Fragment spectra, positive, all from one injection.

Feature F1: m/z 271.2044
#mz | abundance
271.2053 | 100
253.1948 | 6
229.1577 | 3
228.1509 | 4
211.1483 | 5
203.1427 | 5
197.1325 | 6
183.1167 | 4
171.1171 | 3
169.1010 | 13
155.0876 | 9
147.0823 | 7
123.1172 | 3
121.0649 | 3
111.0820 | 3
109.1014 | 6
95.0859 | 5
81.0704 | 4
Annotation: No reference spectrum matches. Formula: undetermined. Neutral losses: H2O to 253.1948, C3H6 to 229.1577, C5H8 to 203.1427. By mass alone: 171.1171 C13H15+, 123.1172 C9H15+, 109.1014 C8H13+, 95.0859 C7H11+, 81.0704 C6H9+. Retention time: 7.5 min.

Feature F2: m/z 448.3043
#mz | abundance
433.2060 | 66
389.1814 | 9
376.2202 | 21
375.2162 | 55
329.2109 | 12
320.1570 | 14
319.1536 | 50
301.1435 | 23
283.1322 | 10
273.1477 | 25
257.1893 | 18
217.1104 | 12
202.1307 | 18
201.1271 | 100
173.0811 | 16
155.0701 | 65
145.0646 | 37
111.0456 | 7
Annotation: Ion formula probably C26H42NO5+. This scan alone may not settle the call. Retention time: 7.5 min.

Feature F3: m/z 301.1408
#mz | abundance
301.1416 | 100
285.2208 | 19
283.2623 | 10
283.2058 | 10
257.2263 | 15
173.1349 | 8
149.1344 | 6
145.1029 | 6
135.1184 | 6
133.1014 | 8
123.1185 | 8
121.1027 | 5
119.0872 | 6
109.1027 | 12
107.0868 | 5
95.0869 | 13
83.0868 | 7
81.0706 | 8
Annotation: Composition C16H22NaO4+; not identified further. Another ion of the same compound would help confirm this. Retention time: 7.5 min.

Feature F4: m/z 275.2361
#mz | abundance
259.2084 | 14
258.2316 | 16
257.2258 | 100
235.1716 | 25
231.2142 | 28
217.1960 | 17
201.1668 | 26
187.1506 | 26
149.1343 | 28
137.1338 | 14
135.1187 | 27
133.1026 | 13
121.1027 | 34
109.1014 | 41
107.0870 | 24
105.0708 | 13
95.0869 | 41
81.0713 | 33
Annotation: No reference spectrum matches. Formula: undetermined. By mass alone: 109.1014 C8H13+, 105.0708 C8H9+. Retention time: 7.6 min.

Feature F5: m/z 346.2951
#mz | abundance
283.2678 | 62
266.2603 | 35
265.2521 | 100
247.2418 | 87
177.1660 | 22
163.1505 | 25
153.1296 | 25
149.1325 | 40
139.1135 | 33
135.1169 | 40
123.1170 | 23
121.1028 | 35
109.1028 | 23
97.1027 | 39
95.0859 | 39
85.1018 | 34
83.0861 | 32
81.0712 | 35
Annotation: Ion formula probably C19H40NO4+. Another ion of the same compound would help confirm this. Retention time: 7.6 min.

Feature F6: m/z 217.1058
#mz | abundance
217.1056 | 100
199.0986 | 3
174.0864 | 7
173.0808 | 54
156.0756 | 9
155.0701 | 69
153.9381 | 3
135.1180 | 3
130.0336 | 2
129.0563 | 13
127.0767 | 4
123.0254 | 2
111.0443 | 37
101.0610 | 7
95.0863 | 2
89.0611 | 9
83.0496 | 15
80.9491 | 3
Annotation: Ion formula probably C9H14N4NaO+. This scan alone may not settle the call. Retention time: 7.7 min.

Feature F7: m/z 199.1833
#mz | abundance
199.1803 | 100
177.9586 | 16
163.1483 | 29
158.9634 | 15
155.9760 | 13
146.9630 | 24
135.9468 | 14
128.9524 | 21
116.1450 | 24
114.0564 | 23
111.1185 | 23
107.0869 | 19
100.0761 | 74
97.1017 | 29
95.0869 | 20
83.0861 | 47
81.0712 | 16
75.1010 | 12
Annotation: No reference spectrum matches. Formula: undetermined. Retention time: 7.7 min.

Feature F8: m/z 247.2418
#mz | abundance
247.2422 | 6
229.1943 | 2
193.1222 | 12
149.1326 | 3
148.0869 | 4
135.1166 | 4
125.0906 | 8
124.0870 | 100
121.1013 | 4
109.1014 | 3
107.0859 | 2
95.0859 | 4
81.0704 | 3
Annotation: Composition C18H31+; not identified further. This scan alone may not settle the call. Much of the strong signal is not assigned to this ion. Retention time: 7.7 min.

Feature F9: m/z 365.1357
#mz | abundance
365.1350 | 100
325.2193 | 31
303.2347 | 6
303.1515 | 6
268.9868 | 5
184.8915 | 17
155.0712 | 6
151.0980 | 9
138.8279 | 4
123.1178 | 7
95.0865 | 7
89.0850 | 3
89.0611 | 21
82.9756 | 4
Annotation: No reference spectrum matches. Formula: undetermined. By mass alone: 155.0712 C8H11O3+, 123.1178 C9H15+, 95.0865 C7H11+. Retention time: 7.8 min.

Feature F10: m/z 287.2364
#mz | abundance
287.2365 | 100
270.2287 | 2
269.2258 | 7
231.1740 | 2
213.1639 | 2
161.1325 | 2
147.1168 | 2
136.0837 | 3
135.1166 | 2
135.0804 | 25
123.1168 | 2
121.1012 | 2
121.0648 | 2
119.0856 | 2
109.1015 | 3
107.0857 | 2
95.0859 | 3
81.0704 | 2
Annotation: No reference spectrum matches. Formula: undetermined. By mass alone: 123.1168 C9H15+, 121.1012 C9H13+, 119.0856 C9H11+, 109.1015 C8H13+, 107.0857 C8H11+, 95.0859 C7H11+, 81.0704 C6H9+. Retention time: 7.9 min.

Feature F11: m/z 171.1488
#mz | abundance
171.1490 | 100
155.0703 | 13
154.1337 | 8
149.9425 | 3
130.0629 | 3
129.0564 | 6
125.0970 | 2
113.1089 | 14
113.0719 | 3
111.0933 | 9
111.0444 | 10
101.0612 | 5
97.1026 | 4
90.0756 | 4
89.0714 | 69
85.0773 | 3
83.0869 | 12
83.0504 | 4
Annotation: C9H19N2O+; most likely C9H18N2O as [M+H]+. No structure assigned. Estimated probability 0.80. Retention time: 7.9 min.
Fragment ions: m/z 83.0504 C5H7O+ | m/z 83.0869 C6H11+ | m/z 85.0773 C4H9N2+ | m/z 89.0714 C3H9N2O+ | m/z 97.1026 C7H13+ | m/z 171.1490 precursor

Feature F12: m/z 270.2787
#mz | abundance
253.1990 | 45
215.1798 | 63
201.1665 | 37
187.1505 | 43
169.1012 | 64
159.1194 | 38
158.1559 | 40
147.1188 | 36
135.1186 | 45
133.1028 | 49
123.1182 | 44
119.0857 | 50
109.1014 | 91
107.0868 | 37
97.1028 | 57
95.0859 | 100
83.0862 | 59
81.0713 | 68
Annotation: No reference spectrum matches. Formula: undetermined. By mass alone: 83.0862 C6H11+. Retention time: 7.9 min.

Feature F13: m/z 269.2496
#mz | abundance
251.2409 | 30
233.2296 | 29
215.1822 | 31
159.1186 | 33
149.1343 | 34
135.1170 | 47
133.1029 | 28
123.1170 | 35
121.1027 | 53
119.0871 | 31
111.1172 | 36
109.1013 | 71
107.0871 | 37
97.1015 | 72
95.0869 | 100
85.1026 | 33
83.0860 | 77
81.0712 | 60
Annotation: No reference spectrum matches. Formula: undetermined. Neutral losses: H2O to 251.2409, 2 H2O to 233.2296. By mass alone: 123.1170 C9H15+, 111.1172 C8H15+, 97.1015 C7H13+, 83.0860 C6H11+. Retention time: 8.0 min.

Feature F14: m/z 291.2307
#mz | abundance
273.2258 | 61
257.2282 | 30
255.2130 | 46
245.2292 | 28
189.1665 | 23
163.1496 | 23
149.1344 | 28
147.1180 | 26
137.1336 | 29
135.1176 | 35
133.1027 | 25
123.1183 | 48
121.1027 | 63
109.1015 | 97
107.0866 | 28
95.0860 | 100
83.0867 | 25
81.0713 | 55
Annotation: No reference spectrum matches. Formula: undetermined. By mass alone: 137.1336 C10H17+, 135.1176 C10H15+, 109.1015 C8H13+, 95.0860 C7H11+. Retention time: 8.0 min.

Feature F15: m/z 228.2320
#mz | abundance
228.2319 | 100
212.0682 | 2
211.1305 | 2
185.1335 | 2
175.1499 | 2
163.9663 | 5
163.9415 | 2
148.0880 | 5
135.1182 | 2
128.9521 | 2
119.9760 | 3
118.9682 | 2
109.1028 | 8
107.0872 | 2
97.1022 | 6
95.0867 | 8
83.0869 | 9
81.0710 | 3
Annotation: Ion formula probably C14H30NO+. Retention time: 8.0 min.

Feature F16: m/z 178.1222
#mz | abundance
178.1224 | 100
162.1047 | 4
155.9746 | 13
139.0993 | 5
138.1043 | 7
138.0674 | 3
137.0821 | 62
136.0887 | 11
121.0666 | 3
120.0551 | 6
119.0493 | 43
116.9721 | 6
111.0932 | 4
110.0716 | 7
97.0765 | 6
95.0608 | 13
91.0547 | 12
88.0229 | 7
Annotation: Composition C11H16NO+; not identified further. Retention time: 8.1 min.

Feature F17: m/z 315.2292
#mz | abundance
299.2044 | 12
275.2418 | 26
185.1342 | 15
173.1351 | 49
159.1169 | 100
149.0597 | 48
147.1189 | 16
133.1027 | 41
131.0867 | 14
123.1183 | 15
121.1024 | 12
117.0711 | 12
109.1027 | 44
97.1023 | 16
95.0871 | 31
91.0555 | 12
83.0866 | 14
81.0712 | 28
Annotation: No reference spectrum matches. Formula: undetermined. By mass alone: 121.1024 C9H13+. Retention time: 8.1 min.

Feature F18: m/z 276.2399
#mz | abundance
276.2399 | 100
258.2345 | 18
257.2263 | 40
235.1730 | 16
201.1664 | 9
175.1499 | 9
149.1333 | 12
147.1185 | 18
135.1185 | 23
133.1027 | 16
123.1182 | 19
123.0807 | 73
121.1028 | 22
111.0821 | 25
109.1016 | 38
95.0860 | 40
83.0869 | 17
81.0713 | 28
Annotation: Ion formula probably C19H31O+. What was isolated is the M+1 isotope of that ion. Estimated probability 0.72. Retention time: 8.1 min.

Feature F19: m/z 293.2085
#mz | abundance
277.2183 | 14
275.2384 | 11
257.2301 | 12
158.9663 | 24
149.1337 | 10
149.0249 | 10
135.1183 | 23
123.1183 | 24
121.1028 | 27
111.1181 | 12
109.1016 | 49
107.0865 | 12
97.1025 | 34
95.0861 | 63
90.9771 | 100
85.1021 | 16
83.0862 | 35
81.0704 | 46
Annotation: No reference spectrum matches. Formula: undetermined. By mass alone: 109.1016 C8H13+, 95.0861 C7H11+, 85.1021 C6H13+, 83.0862 C6H11+, 81.0704 C6H9+. Retention time: 8.2 min.

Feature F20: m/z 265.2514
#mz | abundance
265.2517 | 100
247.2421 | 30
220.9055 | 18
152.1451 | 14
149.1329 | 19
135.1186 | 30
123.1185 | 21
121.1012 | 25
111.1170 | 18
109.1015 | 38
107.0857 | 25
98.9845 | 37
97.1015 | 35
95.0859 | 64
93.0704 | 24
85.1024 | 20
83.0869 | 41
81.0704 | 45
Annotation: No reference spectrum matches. Formula: undetermined. Neutral losses: H2O to 247.2421. By mass alone: 149.1329 C11H17+, 121.1012 C9H13+, 111.1170 C8H15+, 109.1015 C8H13+, 107.0857 C8H11+, 97.1015 C7H13+, 95.0859 C7H11+, 93.0704 C7H9+, 81.0704 C6H9+. Retention time: 8.3 min.

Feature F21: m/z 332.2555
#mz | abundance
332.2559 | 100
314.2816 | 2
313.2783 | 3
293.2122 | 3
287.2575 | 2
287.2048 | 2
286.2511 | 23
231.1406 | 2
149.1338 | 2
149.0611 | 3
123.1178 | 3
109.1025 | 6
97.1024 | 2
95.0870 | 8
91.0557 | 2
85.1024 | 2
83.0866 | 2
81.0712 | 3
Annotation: Ion formula probably C19H35NNaO2+. Another ion of the same compound would help confirm this. Estimated probability 0.86. Retention time: 8.3 min.
Fragment ions: m/z 81.0712 C6H9+ | m/z 83.0866 C6H11+ | m/z 85.1024 C6H13+ | m/z 95.0870 C7H11+ | m/z 97.1024 C7H13+ | m/z 109.1025 C8H13+ | m/z 123.1178 C9H15+ | m/z 149.1338 C11H17+ | m/z 286.2511 C18H33NNa+ | m/z 332.2559 precursor

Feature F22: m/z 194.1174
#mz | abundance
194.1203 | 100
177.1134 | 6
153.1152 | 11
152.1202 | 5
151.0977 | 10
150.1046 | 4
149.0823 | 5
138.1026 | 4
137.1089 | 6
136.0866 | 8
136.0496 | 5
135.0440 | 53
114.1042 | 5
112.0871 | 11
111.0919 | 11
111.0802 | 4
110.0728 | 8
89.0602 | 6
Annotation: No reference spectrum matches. Formula: undetermined. Neutral losses: C3H9N to 135.0440. By mass alone: 138.1026 C7H12N3+, 89.0602 C4H9O2+. Retention time: 8.3 min.

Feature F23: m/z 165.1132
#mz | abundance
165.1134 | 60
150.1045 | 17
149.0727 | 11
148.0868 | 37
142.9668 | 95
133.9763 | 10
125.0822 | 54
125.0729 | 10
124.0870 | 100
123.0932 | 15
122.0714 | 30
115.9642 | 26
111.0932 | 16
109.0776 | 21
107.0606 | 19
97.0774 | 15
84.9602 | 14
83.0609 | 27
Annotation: Ion formula probably C8H13N4+. This scan alone may not settle the call. Estimated probability 0.84. Retention time: 8.3 min.
Fragment ions: m/z 83.0609 C4H7N2+ | m/z 97.0774 C5H9N2+ | m/z 107.0606 C6H7N2+ | m/z 111.0932 C6H11N2+ | m/z 122.0714 C6H8N3+ | m/z 123.0932 C7H11N2+ | m/z 124.0870 C6H10N3+ | m/z 125.0822 C5H9N4+ | m/z 148.0868 C8H10N3+ | m/z 165.1134 precursor

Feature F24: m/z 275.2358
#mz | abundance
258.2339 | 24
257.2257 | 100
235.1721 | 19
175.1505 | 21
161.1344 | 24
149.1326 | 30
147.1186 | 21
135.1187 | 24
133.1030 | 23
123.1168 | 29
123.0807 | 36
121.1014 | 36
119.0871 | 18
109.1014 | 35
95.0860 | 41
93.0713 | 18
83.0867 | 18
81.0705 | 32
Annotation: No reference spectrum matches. Formula: undetermined. Neutral losses: H2O to 257.2257. By mass alone: 149.1326 C11H17+, 123.1168 C9H15+, 123.0807 C8H11O+, 121.1014 C9H13+, 109.1014 C8H13+, 95.0860 C7H11+, 81.0705 C6H9+. Retention time: 8.3 min.

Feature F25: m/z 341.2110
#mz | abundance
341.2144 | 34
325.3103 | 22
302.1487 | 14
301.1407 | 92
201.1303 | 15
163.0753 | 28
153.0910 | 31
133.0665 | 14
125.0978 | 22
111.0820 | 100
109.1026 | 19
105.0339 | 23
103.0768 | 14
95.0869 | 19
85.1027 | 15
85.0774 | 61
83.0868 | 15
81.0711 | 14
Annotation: Ion formula probably C22H29O3+. Much of the strong signal is not assigned to this ion. Retention time: 8.4 min.

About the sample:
Source given for the study: Homo sapiens
Mass spectrometer: Q Exactive
Preparation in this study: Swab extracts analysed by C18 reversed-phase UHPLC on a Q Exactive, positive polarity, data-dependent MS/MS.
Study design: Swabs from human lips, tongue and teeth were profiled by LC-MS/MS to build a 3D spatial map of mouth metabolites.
Method: C18 RP-UHPLC, Q Exactive, positive mode
Study: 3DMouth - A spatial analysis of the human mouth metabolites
Keywords: Human, Swab, Mouth, Teeth
Repository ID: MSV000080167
